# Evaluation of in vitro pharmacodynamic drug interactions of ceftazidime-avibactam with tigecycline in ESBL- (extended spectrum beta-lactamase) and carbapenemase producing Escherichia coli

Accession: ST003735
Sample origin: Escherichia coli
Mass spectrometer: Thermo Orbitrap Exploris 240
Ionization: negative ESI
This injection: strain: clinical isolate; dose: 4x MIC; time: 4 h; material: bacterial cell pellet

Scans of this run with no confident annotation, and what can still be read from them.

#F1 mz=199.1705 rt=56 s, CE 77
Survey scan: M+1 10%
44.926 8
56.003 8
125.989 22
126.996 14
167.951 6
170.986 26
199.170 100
Ion formula C12H23O2-; adduct and structure open.

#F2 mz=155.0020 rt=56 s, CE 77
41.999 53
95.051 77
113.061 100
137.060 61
Ion formula probably C3H7O5S-. A better scan would help confirm this. Some main peaks are unassigned, so the spectrum may be mixed.

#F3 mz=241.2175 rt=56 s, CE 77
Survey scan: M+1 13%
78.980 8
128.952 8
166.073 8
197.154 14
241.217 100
Ion formula C15H29O2-; adduct and structure open. May be an in-source fragment.

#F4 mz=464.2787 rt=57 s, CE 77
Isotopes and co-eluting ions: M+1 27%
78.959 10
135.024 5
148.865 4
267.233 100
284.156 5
Likely the lipid LPE 17:1 (C22H44NO7P, [M-H]-). Estimated probability 0.86.
Assigned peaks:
  267.233 C17H31O2-
  78.959 O3P-

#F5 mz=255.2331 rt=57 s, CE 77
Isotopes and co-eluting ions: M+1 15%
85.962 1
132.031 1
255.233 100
Ion formula probably C16H31O2-. A better scan would help confirm this.

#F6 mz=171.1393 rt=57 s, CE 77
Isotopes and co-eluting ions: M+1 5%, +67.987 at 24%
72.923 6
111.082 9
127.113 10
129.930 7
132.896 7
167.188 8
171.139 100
Ion formula probably C10H19O2-.

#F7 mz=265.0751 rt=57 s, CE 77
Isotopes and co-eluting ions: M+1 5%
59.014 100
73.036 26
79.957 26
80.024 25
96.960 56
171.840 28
Ion formula probably C10H17O6S-. A better scan would help confirm this. Estimated probability 0.87.
Assigned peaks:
  96.960 HO4S-
  59.014 C2H3O2-

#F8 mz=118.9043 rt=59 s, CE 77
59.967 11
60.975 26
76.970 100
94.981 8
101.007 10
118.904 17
Reads as inorganic or metal-containing ion. Estimated probability 0.80.

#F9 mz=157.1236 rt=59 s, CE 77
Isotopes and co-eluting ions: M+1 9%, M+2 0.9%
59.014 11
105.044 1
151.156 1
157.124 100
Likely formula C9H18O2 ([M-H]-, ion C9H17O2-). Estimated probability 0.84.
Assigned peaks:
  157.124 precursor
  59.014 C2H3O2- (C7H14 lost)
Possible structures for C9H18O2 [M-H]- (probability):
  Heptyl acetate, CCCCCCCOC(C)=O (0.28)
  something else (0.72)

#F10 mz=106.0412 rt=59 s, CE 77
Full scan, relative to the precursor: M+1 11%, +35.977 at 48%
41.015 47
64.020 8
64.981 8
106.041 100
Likely formula C5H5N3 ([M-H]-, ion C5H4N3-). Estimated probability 0.81.
Assigned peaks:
  106.041 precursor
  64.020 C4H2N- (CH2N2 lost)

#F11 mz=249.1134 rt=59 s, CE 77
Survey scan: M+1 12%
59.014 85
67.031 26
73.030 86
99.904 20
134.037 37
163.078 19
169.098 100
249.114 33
Likely formula C14H18O4 ([M-H]-, ion C14H17O4-). Estimated probability 0.93.
Assigned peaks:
  249.114 precursor
  134.037 C8H6O2-•
  73.030 C3H5O2-
  59.014 C2H3O2-
Possible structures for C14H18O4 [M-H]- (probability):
  CCOc1ccc(C(=O)CCC(C)C(=O)O)cc1 (in silico) (0.13)
  something else (0.87)

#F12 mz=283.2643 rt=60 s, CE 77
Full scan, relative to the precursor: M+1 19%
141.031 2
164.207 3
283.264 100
Ion formula C18H35O2-; adduct and structure open. A better scan would help confirm this.

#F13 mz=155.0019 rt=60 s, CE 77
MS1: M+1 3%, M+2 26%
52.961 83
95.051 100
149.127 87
Ion formula probably C3H7O5S-. A better scan would help confirm this.

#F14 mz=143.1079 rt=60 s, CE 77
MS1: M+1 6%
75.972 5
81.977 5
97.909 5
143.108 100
Ion formula C8H15O2-; adduct and structure open.

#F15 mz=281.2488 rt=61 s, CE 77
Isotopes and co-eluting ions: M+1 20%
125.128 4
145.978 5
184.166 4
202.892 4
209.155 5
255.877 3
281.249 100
Ion formula C18H33O2-; adduct and structure open. May be an in-source fragment.

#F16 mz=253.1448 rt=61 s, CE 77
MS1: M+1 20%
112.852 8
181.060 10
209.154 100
Likely formula C14H22O4 ([M-H]-, ion C14H21O4-). Estimated probability 0.83.
Assigned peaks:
  209.154 C13H21O2- (CO2 lost)
Possible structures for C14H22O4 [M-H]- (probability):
  C=C1C(=O)OC(CCCCCCCC)C1C(=O)O (0.36)
  4-methyl-2-octyl-5-oxo-2H-furan-3-carboxylic acid, CCCCCCCCC1OC(=O)C(C)=C1C(=O)O (0.04)
  something else (0.60)

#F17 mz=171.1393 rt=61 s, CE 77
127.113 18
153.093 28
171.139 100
Ion formula C10H19O2-; adduct and structure open. A better scan would help confirm this. The spectrum may be mixed.

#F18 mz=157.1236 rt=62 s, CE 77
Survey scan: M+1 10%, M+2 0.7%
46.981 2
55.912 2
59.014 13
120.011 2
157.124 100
Likely formula C9H18O2 ([M-H]-, ion C9H17O2-). Estimated probability 0.89.
Assigned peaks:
  157.124 precursor
  59.014 C2H3O2- (C7H14 lost)
Possible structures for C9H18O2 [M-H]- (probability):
  Heptyl acetate, CCCCCCCOC(C)=O (0.28)
  something else (0.72)

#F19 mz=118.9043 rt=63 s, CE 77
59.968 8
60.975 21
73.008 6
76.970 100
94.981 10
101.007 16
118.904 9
Reads as inorganic or metal-containing ion. Estimated probability 0.80. The spectrum may be mixed.

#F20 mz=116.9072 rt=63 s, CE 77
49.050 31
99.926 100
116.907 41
Ion formula CCl3-; adduct and structure open. A better scan would help confirm this.

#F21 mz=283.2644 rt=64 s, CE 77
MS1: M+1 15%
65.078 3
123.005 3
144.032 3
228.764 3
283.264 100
Ion formula C18H35O2-; adduct and structure open.

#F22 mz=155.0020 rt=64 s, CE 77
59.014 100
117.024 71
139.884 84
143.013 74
Ion formula probably C3H7O5S-.

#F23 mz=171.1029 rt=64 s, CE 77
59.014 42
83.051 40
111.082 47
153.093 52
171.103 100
Ion formula C9H15O3-; adduct and structure open. Estimated probability 0.99. The spectrum may be mixed.
Assigned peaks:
  171.103 precursor
  111.082 C7H11O- (C2H4O2 lost)
  83.051 C5H7O- (C4H8O2 lost)
  59.014 C2H3O2-

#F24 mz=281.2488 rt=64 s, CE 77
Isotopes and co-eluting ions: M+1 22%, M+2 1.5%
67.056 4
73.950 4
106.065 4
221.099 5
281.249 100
Ion formula C18H33O2-; adduct and structure open. May be an in-source fragment.

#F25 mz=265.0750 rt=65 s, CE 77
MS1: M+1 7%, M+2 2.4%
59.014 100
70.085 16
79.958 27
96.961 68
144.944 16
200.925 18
Ion formula C10H17O6S-; adduct and structure open. A better scan would help confirm this. Estimated probability 0.96.
Assigned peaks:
  96.961 HO4S-
  59.014 C2H3O2-

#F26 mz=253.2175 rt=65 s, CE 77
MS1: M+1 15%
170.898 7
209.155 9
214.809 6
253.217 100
Ion formula C16H29O2-; adduct and structure open. May be an in-source fragment.

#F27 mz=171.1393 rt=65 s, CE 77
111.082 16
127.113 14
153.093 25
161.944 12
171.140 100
Likely formula C10H20O2 ([M-H]-, ion C10H19O2-). The spectrum may be mixed.

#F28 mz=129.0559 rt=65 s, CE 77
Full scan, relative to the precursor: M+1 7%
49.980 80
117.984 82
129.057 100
Ion formula C6H9O3-; adduct and structure open. A better scan would help confirm this.

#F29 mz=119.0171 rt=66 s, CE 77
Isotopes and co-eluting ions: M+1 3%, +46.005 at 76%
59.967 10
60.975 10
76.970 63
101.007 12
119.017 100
Ion formula probably C4H7O2S-. Estimated probability 0.51.
Assigned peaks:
  119.017 precursor
  101.007 C4H5OS- (H2O lost)
  76.970 CHO2S- (C3H6 lost)
  60.975 CHOS- (C3H6O lost)
